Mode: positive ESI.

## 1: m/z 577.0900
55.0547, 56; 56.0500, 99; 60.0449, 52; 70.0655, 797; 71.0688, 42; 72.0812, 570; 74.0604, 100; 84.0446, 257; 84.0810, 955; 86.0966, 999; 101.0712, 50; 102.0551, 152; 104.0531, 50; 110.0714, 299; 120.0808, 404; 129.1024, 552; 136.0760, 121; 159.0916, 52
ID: Fragments with one fitting formula: 159.0916 C10H11N2+, 136.0760 C8H10NO+, 129.1024 C6H13N2O+, 120.0808 C8H10N+, 110.0714 C5H8N3+, 102.0551 C4H8NO2+, 86.0966 C5H12N+, 84.0810 C5H10N+, 84.0446 C4H6NO+, 74.0604 C3H8NO+, 72.0812 C4H10N+, 70.0655 C4H8N+, 60.0449 C2H6NO+, 56.0500 C3H6N+, 55.0547 C4H7+. No formula scored well. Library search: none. Retention time: 218 s.

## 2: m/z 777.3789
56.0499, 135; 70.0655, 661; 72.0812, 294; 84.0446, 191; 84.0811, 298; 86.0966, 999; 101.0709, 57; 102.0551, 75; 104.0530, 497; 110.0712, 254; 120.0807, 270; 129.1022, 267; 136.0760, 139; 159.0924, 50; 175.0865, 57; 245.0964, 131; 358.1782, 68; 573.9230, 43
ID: Ion C32H57N8O12S+, likely [M+H]+ of C32H56N8O12S; structure open. A better scan would help confirm this. Estimated probability 0.71. Retention time: 202 s.
Annotated peaks: 56.0499 = C3H6N+ | 70.0655 = C4H8N+ | 72.0812 = C4H10N+ | 84.0446 = C4H6NO+ | 84.0811 = C5H10N+ | 86.0966 = C5H12N+ | 101.0709 = C4H9N2O+ | 102.0551 = C4H8NO2+ | 104.0530 = C4H10NS+ | 110.0712 = C5H8N3+ | 120.0807 = C8H10N+ | 129.1022 = C6H13N2O+ | 136.0760 = C8H10NO+ | 159.0924 = C10H11N2+ | 175.0865 = C10H11N2O+

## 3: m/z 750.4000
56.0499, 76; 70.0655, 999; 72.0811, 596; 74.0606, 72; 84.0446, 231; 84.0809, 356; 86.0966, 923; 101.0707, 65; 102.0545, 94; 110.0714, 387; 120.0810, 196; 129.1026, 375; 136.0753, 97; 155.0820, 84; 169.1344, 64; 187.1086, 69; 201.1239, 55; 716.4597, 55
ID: Fragments with one fitting formula: 169.1344 C9H17N2O+, 155.0820 C7H11N2O2+, 129.1026 C6H13N2O+, 120.0810 C8H10N+, 110.0714 C5H8N3+, 102.0545 C4H8NO2+, 101.0707 C4H9N2O+, 86.0966 C5H12N+, 84.0809 C5H10N+, 84.0446 C4H6NO+, 74.0606 C3H8NO+, 72.0811 C4H10N+, 70.0655 C4H8N+, 56.0499 C3H6N+. No formula scored well. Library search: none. Retention time: 198 s.

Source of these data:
Sample origin: Mus musculus
Mass spectrometer: Q Exactive
Preparation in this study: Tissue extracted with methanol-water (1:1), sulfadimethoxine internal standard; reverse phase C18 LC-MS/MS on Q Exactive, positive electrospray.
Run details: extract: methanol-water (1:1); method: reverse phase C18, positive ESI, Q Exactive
Title: ABX 3D Mouse Plates 1-16
